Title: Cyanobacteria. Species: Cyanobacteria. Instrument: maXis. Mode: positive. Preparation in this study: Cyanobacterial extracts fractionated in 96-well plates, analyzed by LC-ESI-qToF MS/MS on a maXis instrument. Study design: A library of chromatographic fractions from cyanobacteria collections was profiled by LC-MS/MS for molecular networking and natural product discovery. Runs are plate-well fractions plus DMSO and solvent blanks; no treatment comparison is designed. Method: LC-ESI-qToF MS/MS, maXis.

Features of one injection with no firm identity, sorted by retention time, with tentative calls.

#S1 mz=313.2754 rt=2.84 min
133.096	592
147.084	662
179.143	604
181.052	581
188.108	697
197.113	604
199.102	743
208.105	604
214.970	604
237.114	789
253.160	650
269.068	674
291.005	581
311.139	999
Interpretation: Ion formula probably C19H37O3+. Possibly formed in the source.

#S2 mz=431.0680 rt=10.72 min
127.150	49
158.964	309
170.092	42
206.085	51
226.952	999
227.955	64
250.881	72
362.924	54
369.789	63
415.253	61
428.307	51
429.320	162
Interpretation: Likely inorganic or metal-containing ion. A better scan would help confirm this. Estimated probability 0.60.

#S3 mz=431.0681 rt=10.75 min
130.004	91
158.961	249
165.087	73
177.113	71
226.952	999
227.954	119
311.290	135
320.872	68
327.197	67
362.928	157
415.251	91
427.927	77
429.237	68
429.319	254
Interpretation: Likely inorganic or metal-containing ion. A better scan would help confirm this. Estimated probability 0.60.

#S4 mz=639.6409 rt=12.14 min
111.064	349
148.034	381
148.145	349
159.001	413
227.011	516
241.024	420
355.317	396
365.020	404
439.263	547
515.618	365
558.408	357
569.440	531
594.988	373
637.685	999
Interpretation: Ion formula probably C40H83N2O3+. This ion alone may not settle the call.

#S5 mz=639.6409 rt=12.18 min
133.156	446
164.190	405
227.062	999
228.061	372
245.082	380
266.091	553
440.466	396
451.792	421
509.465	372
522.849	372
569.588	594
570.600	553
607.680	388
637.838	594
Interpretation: Ion formula probably C40H83N2O3+. This ion alone may not settle the call.
